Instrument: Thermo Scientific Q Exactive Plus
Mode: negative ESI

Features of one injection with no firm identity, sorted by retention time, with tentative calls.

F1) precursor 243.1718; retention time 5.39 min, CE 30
59.0138 : 111 C2H3O2- / 87.0452 : 67 C4H7O2- / 130.0871 : 218 C6H12NO2- / 199.1820 : 206 C11H23N2O- loss of CO2 / 231.1465 : 27 / 243.1715 : 999 precursor
What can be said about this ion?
C12H23N2O3-; most likely C12H24N2O3 as [M-H]-. No structure assigned. Class: Carboxylic acids and derivatives.
Structure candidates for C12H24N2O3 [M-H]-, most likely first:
- Leucylleucine, CC(C)CC(N)C(=O)NC(CC(C)C)C(=O)O: 30%
- H-Leu-Ile-OH, CCC(C)C(NC(=O)C(N)CC(C)C)C(=O)O: 13%
- H-Ile-Leu-OH, CCC(C)C(N)C(=O)NC(CC(C)C)C(=O)O: 5%
- Isoleucylisoleucine, CCC(C)C(N)C(=O)NC(C(=O)O)C(C)CC: 4%
- not listed: 48%

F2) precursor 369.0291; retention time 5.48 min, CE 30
109.0293 : 60 C6H5O2- / 125.0243 : 90 C6H5O3- / 137.0244 : 123 C7H5O3- / 151.0403 : 69 C8H7O3- / 195.0660 : 109 / 203.0710 : 84 C12H11O3- / 230.9973 : 148 C8H7O6S- / 245.0820 : 165 C14H13O4- / 289.0719 : 443 C15H13O6- loss of SO3 / 369.0286 : 999 precursor
Best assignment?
[M-H]- of C15H14O9S; a weak lead is Catechin 3'-sulfate, O=S(=O)(O)Oc1cc(C2Oc3cc(O)cc(O)c3CC2O)ccc1O or something close to it. Class: Flavonoids.

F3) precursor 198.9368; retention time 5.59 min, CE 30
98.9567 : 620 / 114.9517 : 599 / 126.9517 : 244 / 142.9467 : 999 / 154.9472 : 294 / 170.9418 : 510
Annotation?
Reads as inorganic or metal-containing ion.

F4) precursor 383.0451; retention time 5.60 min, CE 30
59.0139 : 49 C2H3O2- / 72.9931 : 63 C2HO3- / 97.0296 : 57 C5H5O2- / 101.0243 : 85 C4H5O3- / 105.0557 : 66 C4H9O3- / 137.0245 : 298 C7H5O3- / 216.9813 : 104 C7H5O6S- / 285.0774 : 48 C16H13O5- loss of H2O4S / 303.0874 : 314 C16H15O6- loss of SO3 / 383.0447 : 999 precursor
What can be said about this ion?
[M-H]- of C16H16O9S; a weak lead is 3'-Methylepicatechin-4'-sulfate, COc1cc(C2Oc3cc(O)cc(O)c3CC2O)ccc1OS(=O)(=O)O or something close to it. Class: Flavonoids.

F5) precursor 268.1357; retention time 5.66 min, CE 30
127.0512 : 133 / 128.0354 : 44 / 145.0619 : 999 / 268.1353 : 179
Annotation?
No confident match or formula.

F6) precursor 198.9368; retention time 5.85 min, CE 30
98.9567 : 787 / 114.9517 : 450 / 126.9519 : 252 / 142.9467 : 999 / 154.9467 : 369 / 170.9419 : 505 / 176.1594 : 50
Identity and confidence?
Reads as inorganic or metal-containing ion.

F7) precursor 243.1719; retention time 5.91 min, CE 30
59.0139 : 28 C2H3O2- / 68.9451 : 50 / 71.9669 : 14 / 82.0658 : 17 C5H8N- / 130.0875 : 337 C6H12NO2- / 199.1820 : 267 C11H23N2O- loss of CO2 / 243.1717 : 999 precursor
Annotation?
C12H23N2O3-; most likely C12H24N2O3 as [M-H]-. No structure assigned. Class: Carboxylic acids and derivatives.
Structure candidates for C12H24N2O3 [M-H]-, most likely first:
- Leucylleucine, CC(C)CC(N)C(=O)NC(CC(C)C)C(=O)O: 30%
- H-Leu-Ile-OH, CCC(C)C(NC(=O)C(N)CC(C)C)C(=O)O: 13%
- H-Ile-Leu-OH, CCC(C)C(N)C(=O)NC(CC(C)C)C(=O)O: 5%
- Isoleucylisoleucine, CCC(C)C(N)C(=O)NC(C(=O)O)C(C)CC: 4%
- not listed: 48%

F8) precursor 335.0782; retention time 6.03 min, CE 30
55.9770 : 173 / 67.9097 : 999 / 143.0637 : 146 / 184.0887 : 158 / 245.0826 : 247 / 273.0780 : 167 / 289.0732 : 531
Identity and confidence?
Ion formula probably C16H15O8-. Some main peaks are unassigned, so the spectrum may be mixed.

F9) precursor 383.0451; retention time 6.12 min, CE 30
97.0294 : 33 C5H5O2- / 125.0248 : 46 C6H5O3- / 137.0246 : 362 C7H5O3- / 139.0405 : 26 C7H7O3- / 216.9813 : 92 C7H5O6S- / 244.0746 : 35 / 259.0979 : 29 C15H15O4- / 285.0779 : 64 C16H13O5- loss of H2O4S / 303.0880 : 325 C16H15O6- loss of SO3 / 383.0452 : 999 precursor
Identity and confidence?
[M-H]- of C16H16O9S; a weak lead is 3'-Methylepicatechin-4'-sulfate, COc1cc(C2Oc3cc(O)cc(O)c3CC2O)ccc1OS(=O)(=O)O or something close to it. Class: Flavonoids.

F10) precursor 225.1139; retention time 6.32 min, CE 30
59.0140 : 999 C2H3O2- / 60.9644 : 35 / 67.9823 : 235 / 104.9284 : 95 / 135.0825 : 36 / 140.8547 : 33 / 151.0404 : 51 C8H7O3- loss of C4H10O / 165.0924 : 39 / 181.8283 : 34 / 225.1134 : 491 precursor
What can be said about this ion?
The ion is C12H17O4-. A better scan would help confirm this.
Structure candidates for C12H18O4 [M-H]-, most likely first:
- 12-hydroxyjasmonic acid, O=C(O)CC1CCC(=O)C1CC=CCCO: 9%
- 4'-hydroxyjasmonic acid, CC(O)C=CCC1C(=O)CCC1CC(=O)O: 3%
- 2-(2,5-dihydroxy-2-adamantyl)acetic acid, O=C(O)CC1(O)C2CC3CC1CC(O)(C3)C2: 3%
- not listed: 85%

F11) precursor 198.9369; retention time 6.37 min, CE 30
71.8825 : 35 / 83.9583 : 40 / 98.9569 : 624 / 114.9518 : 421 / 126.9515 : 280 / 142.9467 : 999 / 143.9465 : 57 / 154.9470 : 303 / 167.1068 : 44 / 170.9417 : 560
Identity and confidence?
Reads as inorganic or metal-containing ion.

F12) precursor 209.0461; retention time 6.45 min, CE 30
121.0296 : 999 C7H5O2- loss of C3H4O3 / 122.0328 : 41 / 209.0457 : 153 precursor
Which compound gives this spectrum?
C10H9O5-; most likely C10H10O5 as [M-H]-. No structure assigned.

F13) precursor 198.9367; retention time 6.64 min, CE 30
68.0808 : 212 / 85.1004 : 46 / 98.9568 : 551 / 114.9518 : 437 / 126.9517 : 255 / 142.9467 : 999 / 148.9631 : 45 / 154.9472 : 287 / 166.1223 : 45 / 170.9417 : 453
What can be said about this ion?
Reads as inorganic or metal-containing ion.

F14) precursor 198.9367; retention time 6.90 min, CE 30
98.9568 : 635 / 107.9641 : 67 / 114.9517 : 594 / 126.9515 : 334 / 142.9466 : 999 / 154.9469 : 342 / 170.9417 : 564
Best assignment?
Reads as inorganic or metal-containing ion.

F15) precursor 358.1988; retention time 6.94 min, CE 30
98.0248 : 182 C4H4NO2- / 130.0873 : 489 C6H12NO2- / 138.0919 : 176 C8H12NO- / 166.0873 : 216 C9H12NO2- / 225.1617 : 126 C12H21N2O2- / 261.1624 : 103 / 279.1723 : 126 C15H23N2O3- loss of CH5NO3 / 323.1614 : 999 C16H23N2O5- loss of H2O + NH3 / 340.1879 : 591 C16H26N3O5- loss of H2O / 358.1992 : 493 precursor
Which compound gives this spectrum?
[M-H]- of C16H29N3O6; a weak lead is Asp-Ile-Leu, CCC(C)C(NC(=O)C(N)CC(=O)O)C(=O)NC(CC(C)C)C(=O)O or something close to it. Class: Polypeptides.
Structure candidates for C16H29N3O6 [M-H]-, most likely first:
- Asp-Ile-Leu, CCC(C)C(NC(=O)C(N)CC(=O)O)C(=O)NC(CC(C)C)C(=O)O: 9%
- Asp-Ile-Ile, CCC(C)C(NC(=O)C(NC(=O)C(N)CC(=O)O)C(C)CC)C(=O)O: 6%
- Asp-Leu-Ile, CCC(C)C(NC(=O)C(CC(C)C)NC(=O)C(N)CC(=O)O)C(=O)O: 6%
- not listed: 79%
